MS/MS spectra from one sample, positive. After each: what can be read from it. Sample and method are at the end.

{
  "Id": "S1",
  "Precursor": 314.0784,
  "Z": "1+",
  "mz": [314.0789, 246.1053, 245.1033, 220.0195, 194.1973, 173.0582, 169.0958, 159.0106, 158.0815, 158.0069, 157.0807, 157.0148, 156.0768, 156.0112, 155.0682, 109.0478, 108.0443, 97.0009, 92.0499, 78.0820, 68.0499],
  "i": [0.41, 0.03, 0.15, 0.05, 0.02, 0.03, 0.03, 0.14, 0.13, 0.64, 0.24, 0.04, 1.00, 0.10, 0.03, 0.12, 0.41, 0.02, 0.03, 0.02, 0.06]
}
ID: Small ions: 158.0815 C7H12NO3+, 156.0768 C6H10N3O2+, 108.0443 C6H6NO+, 68.0499 C4H6N+. Retention 3.6 min.

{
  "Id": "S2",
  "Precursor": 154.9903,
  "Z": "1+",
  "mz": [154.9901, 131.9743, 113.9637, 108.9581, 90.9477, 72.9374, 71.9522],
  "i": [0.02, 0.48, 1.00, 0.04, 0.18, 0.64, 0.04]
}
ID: Likely inorganic or metal-containing ion. Estimated probability 0.80. Retention 3.2 min.

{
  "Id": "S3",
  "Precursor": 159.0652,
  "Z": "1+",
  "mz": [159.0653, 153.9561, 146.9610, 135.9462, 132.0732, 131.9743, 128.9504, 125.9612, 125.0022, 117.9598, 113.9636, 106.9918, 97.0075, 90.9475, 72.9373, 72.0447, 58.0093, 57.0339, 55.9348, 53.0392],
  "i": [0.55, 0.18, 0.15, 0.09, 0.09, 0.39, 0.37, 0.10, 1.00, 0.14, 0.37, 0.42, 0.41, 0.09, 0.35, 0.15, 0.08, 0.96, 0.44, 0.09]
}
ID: Ion formula probably C7H11O4+. A better scan would help confirm this. Much of the strong signal is not assigned to this ion. Retention 3.1 min.

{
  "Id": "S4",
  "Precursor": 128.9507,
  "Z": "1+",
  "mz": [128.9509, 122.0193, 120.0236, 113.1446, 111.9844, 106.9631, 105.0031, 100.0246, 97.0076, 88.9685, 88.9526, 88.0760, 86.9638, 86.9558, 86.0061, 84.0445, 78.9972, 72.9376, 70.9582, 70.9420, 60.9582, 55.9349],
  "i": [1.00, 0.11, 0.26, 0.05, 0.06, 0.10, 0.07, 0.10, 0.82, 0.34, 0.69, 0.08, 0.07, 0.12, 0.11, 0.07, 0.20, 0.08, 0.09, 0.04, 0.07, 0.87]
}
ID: Likely inorganic or metal-containing ion. Estimated probability 0.80. Retention 3.7 min.

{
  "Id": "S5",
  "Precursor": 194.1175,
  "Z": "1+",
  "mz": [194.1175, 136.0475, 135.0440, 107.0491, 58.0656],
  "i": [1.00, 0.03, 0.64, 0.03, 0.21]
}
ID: Tentatively (4-carboxyphenyl)methyl-trimethylazanium, C[N+](C)(C)Cc1ccc(C(=O)O)cc1 (C11H16NO2, [M]+). Estimated probability 0.58. Retention 3.1 min.
Annotated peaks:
- 194.1175 precursor
- 135.0440 C8H7O2+ (C3H9N lost)
- 107.0491 C7H7O+ (C4H9NO lost)
- 58.0656 C3H8N+
Candidates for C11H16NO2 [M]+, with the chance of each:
- (4-carboxyphenyl)methyl-trimethylazanium, C[N+](C)(C)Cc1ccc(C(=O)O)cc1, p=0.58
- (3-carboxyphenyl)methyl-trimethylazanium, C[N+](C)(C)Cc1cccc(C(=O)O)c1, p=0.06
- none of these, p=0.36

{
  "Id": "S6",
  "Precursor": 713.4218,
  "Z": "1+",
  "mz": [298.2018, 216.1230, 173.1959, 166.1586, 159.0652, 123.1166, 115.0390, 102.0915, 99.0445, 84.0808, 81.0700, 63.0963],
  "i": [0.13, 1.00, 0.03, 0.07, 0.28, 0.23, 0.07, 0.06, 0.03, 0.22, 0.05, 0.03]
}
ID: Ion formula probably C36H61N2O12+. Estimated probability 0.67. Retention 3.2 min.
Annotated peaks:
- 298.2018 C16H28NO4+
- 216.1230 C10H18NO4+
- 166.1586 C11H20N+
- 159.0652 C7H11O4+
- 123.1166 C9H15+
- 115.0390 C5H7O3+
- 102.0915 C5H12NO+
- 84.0808 C5H10N+
- 81.0700 C6H9+

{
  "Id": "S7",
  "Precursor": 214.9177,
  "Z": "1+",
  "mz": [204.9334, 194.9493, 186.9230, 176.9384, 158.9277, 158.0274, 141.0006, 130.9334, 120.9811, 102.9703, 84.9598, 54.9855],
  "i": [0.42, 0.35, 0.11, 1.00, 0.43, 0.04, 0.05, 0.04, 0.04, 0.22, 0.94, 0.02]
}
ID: Likely inorganic or metal-containing ion. Estimated probability 0.80. Retention 2.7 min.

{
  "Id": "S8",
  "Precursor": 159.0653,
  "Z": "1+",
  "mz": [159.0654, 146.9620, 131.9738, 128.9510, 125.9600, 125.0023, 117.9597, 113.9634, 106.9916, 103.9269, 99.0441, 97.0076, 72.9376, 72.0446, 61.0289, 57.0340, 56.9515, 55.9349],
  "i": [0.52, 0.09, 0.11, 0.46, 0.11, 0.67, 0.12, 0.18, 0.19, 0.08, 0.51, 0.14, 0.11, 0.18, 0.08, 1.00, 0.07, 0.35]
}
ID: Ion formula probably C7H11O4+. Retention 3.6 min.

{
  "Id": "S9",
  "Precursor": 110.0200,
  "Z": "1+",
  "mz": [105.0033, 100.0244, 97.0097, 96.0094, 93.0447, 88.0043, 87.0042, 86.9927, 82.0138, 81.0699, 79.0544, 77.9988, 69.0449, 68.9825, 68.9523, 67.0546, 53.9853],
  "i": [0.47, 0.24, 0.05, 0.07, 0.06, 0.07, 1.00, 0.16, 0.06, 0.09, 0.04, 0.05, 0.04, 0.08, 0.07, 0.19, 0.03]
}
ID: Likely magnesium adduct ion: MgC2H4N3O+. Estimated probability 0.65. Retention 3.4 min.

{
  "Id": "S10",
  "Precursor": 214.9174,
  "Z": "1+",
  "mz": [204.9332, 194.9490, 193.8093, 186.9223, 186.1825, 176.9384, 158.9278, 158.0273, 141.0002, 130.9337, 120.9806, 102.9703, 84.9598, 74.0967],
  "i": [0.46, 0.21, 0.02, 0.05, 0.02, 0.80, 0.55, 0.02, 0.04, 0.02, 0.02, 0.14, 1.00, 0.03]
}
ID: Likely inorganic or metal-containing ion. Estimated probability 0.80. Retention 3.2 min.

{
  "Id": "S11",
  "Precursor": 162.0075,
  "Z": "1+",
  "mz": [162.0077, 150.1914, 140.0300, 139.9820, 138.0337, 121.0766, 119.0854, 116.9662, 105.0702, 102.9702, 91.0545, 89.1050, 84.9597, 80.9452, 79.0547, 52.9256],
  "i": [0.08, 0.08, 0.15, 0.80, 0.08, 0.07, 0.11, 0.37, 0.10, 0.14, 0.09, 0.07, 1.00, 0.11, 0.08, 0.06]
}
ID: Likely inorganic or metal-containing ion. Estimated probability 0.80. Retention 3.5 min.

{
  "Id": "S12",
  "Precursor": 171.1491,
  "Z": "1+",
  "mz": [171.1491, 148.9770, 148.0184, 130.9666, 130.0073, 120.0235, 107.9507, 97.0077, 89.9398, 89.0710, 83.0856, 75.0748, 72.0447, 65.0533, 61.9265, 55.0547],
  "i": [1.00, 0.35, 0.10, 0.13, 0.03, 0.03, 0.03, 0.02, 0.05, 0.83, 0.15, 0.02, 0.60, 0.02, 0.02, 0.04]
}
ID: Ion C9H19N2O+, likely [M+H]+ of C9H18N2O; structure open. Estimated probability 0.88. Retention 3.1 min.
Annotated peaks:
- 171.1491 precursor
- 89.0710 C3H9N2O+ (C6H10 lost)
- 83.0856 C6H11+ (C3H8N2O lost)
- 72.0447 C3H6NO+ (C6H13N lost)
- 55.0547 C4H7+
Candidates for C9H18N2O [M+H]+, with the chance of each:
- 3-Cyclohexyl-1,1-dimethylurea, CN(C)C(=O)NC1CCCCC1, p=0.50
- none of these, p=0.50

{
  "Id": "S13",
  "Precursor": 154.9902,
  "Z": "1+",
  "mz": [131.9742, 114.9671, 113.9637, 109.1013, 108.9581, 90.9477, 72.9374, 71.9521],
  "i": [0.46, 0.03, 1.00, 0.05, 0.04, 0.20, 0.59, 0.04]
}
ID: Likely inorganic or metal-containing ion. Estimated probability 0.80. Retention 3.7 min.

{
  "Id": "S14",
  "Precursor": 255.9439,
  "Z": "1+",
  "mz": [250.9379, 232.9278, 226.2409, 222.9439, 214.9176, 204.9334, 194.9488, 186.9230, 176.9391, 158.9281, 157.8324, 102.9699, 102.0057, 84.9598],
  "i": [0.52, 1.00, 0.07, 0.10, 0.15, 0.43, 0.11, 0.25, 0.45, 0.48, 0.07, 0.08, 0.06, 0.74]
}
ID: Likely inorganic or metal-containing ion. Estimated probability 0.80. Retention 3.5 min.

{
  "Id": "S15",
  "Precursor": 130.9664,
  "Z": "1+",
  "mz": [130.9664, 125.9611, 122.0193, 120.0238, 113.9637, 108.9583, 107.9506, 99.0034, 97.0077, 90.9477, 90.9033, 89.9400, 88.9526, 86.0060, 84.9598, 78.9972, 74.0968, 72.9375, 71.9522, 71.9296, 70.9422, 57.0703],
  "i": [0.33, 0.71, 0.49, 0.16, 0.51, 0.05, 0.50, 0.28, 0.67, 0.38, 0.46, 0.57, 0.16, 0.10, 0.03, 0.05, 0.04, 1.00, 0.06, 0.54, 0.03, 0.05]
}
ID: Likely iron adduct ion: FeC2H5NO2+. Estimated probability 0.97. Retention 2.7 min.

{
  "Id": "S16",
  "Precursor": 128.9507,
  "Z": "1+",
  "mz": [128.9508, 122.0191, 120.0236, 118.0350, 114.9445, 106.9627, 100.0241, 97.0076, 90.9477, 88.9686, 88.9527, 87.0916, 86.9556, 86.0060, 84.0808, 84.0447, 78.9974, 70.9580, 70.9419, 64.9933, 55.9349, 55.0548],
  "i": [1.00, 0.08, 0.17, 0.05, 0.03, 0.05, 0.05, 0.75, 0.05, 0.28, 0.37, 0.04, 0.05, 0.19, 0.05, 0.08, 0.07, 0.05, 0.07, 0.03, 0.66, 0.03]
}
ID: Likely inorganic or metal-containing ion. Estimated probability 0.80. Retention 3.2 min.

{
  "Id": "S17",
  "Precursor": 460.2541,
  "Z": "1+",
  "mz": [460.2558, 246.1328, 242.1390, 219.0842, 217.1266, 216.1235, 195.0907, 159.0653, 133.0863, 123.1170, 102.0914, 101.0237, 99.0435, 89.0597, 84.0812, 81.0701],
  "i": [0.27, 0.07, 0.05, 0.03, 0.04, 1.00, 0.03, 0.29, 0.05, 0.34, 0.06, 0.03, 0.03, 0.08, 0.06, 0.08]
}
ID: Ion formula probably C22H38NO9+. Estimated probability 0.75. Retention 2.7 min.
Annotated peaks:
- 460.2558 precursor
- 246.1328 C11H20NO5+
- 242.1390 C12H20NO4+
- 216.1235 C10H18NO4+
- 159.0653 C7H11O4+
- 133.0863 C6H13O3+
- 123.1170 C9H15+
- 102.0914 C5H12NO+
- 89.0597 C4H9O2+
- 84.0812 C5H10N+
- 81.0701 C6H9+

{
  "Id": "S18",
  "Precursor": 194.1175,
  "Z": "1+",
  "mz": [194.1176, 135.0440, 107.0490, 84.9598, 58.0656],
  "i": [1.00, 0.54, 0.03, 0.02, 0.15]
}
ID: Tentatively (4-carboxyphenyl)methyl-trimethylazanium, C[N+](C)(C)Cc1ccc(C(=O)O)cc1 (C11H16NO2, [M]+). Estimated probability 0.58. Retention 3.6 min.
Annotated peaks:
- 194.1176 precursor
- 135.0440 C8H7O2+ (C3H9N lost)
- 107.0490 C7H7O+ (C4H9NO lost)
- 58.0656 C3H8N+
Candidates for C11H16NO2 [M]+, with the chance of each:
- (4-carboxyphenyl)methyl-trimethylazanium, C[N+](C)(C)Cc1ccc(C(=O)O)cc1, p=0.58
- (3-carboxyphenyl)methyl-trimethylazanium, C[N+](C)(C)Cc1cccc(C(=O)O)c1, p=0.06
- none of these, p=0.36

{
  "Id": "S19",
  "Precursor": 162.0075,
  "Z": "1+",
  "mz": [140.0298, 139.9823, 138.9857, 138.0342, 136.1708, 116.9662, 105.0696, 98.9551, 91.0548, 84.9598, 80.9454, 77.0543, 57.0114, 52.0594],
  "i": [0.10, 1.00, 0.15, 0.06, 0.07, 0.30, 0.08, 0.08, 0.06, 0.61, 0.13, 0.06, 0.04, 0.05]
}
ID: Likely inorganic or metal-containing ion. Estimated probability 0.80. Retention 3.0 min.

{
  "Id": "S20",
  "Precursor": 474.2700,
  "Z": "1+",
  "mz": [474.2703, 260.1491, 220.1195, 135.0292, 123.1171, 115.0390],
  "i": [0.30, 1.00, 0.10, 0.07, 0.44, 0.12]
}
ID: Composition C23H40NO9+; not identified further. A better scan would help confirm this. Estimated probability 0.91. Retention 3.4 min.
Annotated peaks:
- 474.2703 precursor
- 260.1491 C12H22NO5+
- 135.0292 C4H7O5+
- 123.1171 C9H15+
- 115.0390 C5H7O3+

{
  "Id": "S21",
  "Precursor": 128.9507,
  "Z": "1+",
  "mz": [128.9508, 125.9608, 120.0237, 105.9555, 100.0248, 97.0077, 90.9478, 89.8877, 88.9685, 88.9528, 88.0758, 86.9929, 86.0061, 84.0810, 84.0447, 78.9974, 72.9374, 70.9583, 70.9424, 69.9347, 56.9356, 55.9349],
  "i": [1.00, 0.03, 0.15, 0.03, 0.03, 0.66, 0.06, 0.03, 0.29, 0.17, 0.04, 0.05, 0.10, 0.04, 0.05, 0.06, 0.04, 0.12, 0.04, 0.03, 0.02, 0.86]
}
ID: Likely inorganic or metal-containing ion. Estimated probability 0.80. Retention 2.7 min.

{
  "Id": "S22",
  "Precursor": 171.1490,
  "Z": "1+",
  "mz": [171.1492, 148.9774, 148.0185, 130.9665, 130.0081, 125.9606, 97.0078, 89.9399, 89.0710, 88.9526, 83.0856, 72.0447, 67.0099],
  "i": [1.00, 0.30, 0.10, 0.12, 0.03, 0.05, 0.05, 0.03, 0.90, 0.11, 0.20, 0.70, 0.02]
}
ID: Ion C9H19N2O+, likely [M+H]+ of C9H18N2O; structure open. Estimated probability 0.88. Retention 3.6 min.
Annotated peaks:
- 171.1492 precursor
- 89.0710 C3H9N2O+ (C6H10 lost)
- 83.0856 C6H11+ (C3H8N2O lost)
- 72.0447 C3H6NO+ (C6H13N lost)
Candidates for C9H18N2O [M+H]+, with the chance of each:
- 3-Cyclohexyl-1,1-dimethylurea, CN(C)C(=O)NC1CCCCC1, p=0.49
- none of these, p=0.51

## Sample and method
Acquired on: Q Exactive
Run type: blank
Title: SEED - Saliva Dataset
MassIVE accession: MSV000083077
